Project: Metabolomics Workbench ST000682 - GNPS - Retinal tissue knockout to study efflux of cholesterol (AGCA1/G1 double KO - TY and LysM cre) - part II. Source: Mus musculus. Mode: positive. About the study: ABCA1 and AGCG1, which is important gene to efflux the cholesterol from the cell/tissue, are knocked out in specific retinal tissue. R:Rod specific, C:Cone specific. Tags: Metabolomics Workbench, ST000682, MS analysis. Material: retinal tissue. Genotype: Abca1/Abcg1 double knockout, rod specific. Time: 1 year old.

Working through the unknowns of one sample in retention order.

{"id": 1, "precursorMz": 776.5583, "retentionTimeS": 424, "msms": [[385.273,100,"C25H37O3+"],[776.558,93,"C45H79NO7P+ precursor"],[392.292,88,"C20H43NO4P+"],[635.539,71,"C43H71O3+"],[508.283,21,"C27H43NO6P+"],[758.549,14,"C45H77NO6P+ loss of H2O"],[307.300,13,"C21H39O+"],[294.316,9,"C20H40N+"],[466.330,6],[774.086,5]]}
Result: Tentatively the lipid PE O-40:7 (C45H78NO7P, [M+H]+). (p = 0.51)

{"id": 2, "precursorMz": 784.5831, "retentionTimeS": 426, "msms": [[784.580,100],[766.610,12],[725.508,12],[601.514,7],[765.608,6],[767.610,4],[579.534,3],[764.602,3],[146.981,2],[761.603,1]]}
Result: Best ion formula, uncertain: C42H84NNaO8P+.

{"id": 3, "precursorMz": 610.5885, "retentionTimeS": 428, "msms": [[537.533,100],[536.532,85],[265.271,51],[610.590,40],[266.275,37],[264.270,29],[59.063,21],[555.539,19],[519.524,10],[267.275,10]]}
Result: Reads as inorganic or metal-containing ion. A better scan would help confirm this. (p = 0.76)

{"id": 4, "precursorMz": 778.5752, "retentionTimeS": 433, "msms": [[637.554,100,"C43H73O3+"],[778.574,100,"C45H81NO7P+ precursor"],[387.289,59,"C25H39O3+"],[392.293,34],[510.297,6,"C27H45NO6P+"],[361.275,4,"C23H37O3+"]]}
Result: Tentatively the lipid PE O-40:6 (C45H80NO7P, [M+H]+). (p = 0.54)

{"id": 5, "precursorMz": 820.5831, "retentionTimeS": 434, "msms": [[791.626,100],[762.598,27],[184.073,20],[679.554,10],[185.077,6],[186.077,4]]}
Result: Best ion formula, uncertain: C47H83NO8P+. Much of the strong signal is not assigned to this ion.

{"id": 6, "precursorMz": 774.5372, "retentionTimeS": 436, "msms": [[774.543,100,"C43H78NNaO7P+ precursor"],[752.561,31],[361.275,23,"C23H37O3+"],[392.294,14],[731.498,12,"C41H73NaO7P+ loss of C2H5N"],[611.535,10,"C39H72NaO3+"],[605.547,6],[184.073,6],[633.524,4],[294.316,3,"C20H40N+"]]}
Result: Best ion formula, uncertain: C43H78NNaO7P+. A better scan would help confirm this. (p = 0.74)

{"id": 7, "precursorMz": 864.6467, "retentionTimeS": 439, "msms": [[864.646,100,"C50H91NO8P+ precursor"],[862.635,37],[655.566,26,"C43H75O4+"],[184.073,18,"C5H15NO4P+"],[796.584,4,"C45H83NO8P+ loss of C5H8"]]}
Result: Best ion formula, uncertain: C50H91NO8P+. (p = 0.80)

{"id": 8, "precursorMz": 964.6812, "retentionTimeS": 439, "msms": [[864.648,100],[964.678,29,"C58H95NO8P+ precursor"],[184.073,19,"C5H15NO4P+"],[862.636,17],[655.564,10,"C43H75O4+"]]}
Result: C58H95NO8P+; most likely C58H94NO8P as [M+H]+. No structure assigned. A better scan would help confirm this. (p = 0.75)
